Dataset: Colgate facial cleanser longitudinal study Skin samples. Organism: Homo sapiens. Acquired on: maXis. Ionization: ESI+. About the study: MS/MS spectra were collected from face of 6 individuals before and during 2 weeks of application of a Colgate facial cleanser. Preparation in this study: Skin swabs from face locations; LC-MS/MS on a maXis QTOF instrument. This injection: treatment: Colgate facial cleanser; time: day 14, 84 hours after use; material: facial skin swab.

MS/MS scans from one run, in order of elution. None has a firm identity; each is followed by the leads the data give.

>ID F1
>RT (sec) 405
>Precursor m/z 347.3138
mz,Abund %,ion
89.0599,40,
90.0643,7,
108.0684,10,
113.1365,8,
120.0786,7,
133.0882,18,
134.0863,5,
151.0968,100,C6H15O4+ (loss of C14H28)
152.0991,11,
165.1288,7,
225.1201,5,
267.1016,4,
300.1955,6,
307.1386,6,
312.2763,6,
345.2495,4,
345.3097,5,
347.3135,60,
Annotation: C20H43O4+; most likely C20H42O4 as [M+H]+. No structure assigned. This scan alone may not settle the call.
Possible structures for C20H42O4 [M+H]+ (probability): 2-[2-(2-tetradecoxyethoxy)ethoxy]ethanol, CCCCCCCCCCCCCCOCCOCCOCCO: 0.31; 1-[2-[2-(2-hexoxyethoxy)ethoxy]ethoxy]octane, CCCCCCCCOCCOCCOCCOCCCCCC: 0.03; 1-[2-[2-(2-heptoxyethoxy)ethoxy]ethoxy]heptane, CCCCCCCOCCOCCOCCOCCCCCCC: 0.03; other: 0.63

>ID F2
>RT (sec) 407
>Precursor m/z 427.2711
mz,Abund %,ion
89.0606,3,
107.0681,3,
133.0864,8,C6H13O3+
151.0965,19,C6H15O4+
152.0992,2,
285.2818,4,
309.2772,2,
347.3148,100,C20H43O4+ (loss of SO3)
348.3193,13,
Annotation: [M+H]+ of C20H42O7S; a weak lead is 2-[2-(2-tetradecoxyethoxy)ethoxy]ethyl hydrogen sulfate, CCCCCCCCCCCCCCOCCOCCOCCOS(=O)(=O)O or something close to it. Likely class: Organic sulfuric acids and derivatives.
Possible structures for C20H42O7S [M+H]+ (probability): 2-[2-(2-tetradecoxyethoxy)ethoxy]ethyl hydrogen sulfate, CCCCCCCCCCCCCCOCCOCCOCCOS(=O)(=O)O: 0.63; other: 0.37

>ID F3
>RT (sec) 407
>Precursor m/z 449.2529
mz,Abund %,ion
369.2953,100,C20H42NaO4+ (loss of SO3)
370.2991,21,
371.3082,4,
449.2538,26,C20H42NaO7S+ precursor
Annotation: [M+Na]+ of C20H42O7S; probably 2-[2-(2-tetradecoxyethoxy)ethoxy]ethyl hydrogen sulfate, CCCCCCCCCCCCCCOCCOCCOCCOS(=O)(=O)O or a near isomer. Likely class: Organic sulfuric acids and derivatives.
Possible structures for C20H42O7S [M+Na]+ (probability): 2-[2-(2-tetradecoxyethoxy)ethoxy]ethyl hydrogen sulfate, CCCCCCCCCCCCCCOCCOCCOCCOS(=O)(=O)O: 0.79; other: 0.21

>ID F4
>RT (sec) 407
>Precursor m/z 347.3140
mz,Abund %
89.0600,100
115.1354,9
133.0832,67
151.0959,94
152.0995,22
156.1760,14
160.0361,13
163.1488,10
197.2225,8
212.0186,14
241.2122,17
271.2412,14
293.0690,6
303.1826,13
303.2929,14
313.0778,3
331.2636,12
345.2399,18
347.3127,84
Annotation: Best ion formula, uncertain: C20H43O4+. This scan alone may not settle the call.

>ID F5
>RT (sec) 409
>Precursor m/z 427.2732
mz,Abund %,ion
89.0606,4,
95.0849,6,C7H11+
97.0993,3,
99.1147,4,
111.1159,4,
123.1180,4,
127.1474,3,
133.0880,5,
135.0429,9,C8H7O2+
147.0872,3,
151.0949,37,C6H15O4+
152.1015,4,
175.1476,2,
183.9954,4,
197.2223,3,
199.1377,4,
231.0614,4,
242.2209,2,
285.2958,4,
324.3238,15,
325.3351,6,
347.3136,100,C20H43O4+ (loss of SO3)
348.3191,18,
365.1997,2,
370.3101,3,
387.0283,2,
406.3014,3,
425.2076,7,
425.3581,2,
Annotation: [M+H]+ of C20H42O7S; a weak lead is 2-[2-(2-tetradecoxyethoxy)ethoxy]ethyl hydrogen sulfate, CCCCCCCCCCCCCCOCCOCCOCCOS(=O)(=O)O or something close to it. Likely class: Organic sulfuric acids and derivatives.
Possible structures for C20H42O7S [M+H]+ (probability): 2-[2-(2-tetradecoxyethoxy)ethoxy]ethyl hydrogen sulfate, CCCCCCCCCCCCCCOCCOCCOCCOS(=O)(=O)O: 0.60; other: 0.40

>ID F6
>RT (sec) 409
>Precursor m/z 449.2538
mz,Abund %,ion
85.1020,7,C6H13+
97.0648,5,C6H9O+
175.0959,3,
189.0429,3,
189.1269,3,
255.2318,2,
275.1039,2,
279.1445,3,
293.2085,5,
317.1052,4,
327.1992,4,C18H31O3S+ (loss of C2H11NaO4)
336.2859,3,
343.2179,4,
344.2082,3,
345.2133,12,
346.2246,4,
347.2195,4,
352.2529,3,
356.2203,2,
369.2955,100,C20H42NaO4+ (loss of SO3)
369.3542,5,
370.3010,19,
386.2477,6,
387.2363,3,
401.3481,2,
425.1660,8,
427.1641,2,
443.1838,2,
446.2414,3,
447.3010,4,
449.2516,23,C20H42NaO7S+ precursor
Annotation: Best ion formula, uncertain: C20H42NaO7S+.
Possible structures for C20H42O7S [M+Na]+ (probability): 2-[2-(2-tetradecoxyethoxy)ethoxy]ethyl hydrogen sulfate, CCCCCCCCCCCCCCOCCOCCOCCOS(=O)(=O)O: 0.38; other: 0.62

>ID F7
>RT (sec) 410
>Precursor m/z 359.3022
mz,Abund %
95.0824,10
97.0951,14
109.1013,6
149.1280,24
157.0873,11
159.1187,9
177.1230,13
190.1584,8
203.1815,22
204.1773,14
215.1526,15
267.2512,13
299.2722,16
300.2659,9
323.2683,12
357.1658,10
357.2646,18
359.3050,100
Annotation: Best ion formula, uncertain: C23H39N2O+. This scan alone may not settle the call.

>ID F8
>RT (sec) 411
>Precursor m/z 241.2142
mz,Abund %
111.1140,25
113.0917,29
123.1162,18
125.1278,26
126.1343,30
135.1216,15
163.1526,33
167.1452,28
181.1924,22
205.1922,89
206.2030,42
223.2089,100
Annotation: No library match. No formula scored well. Mass differences fit 2 H2O to 205.1922, C2H4O2 to 181.1924.
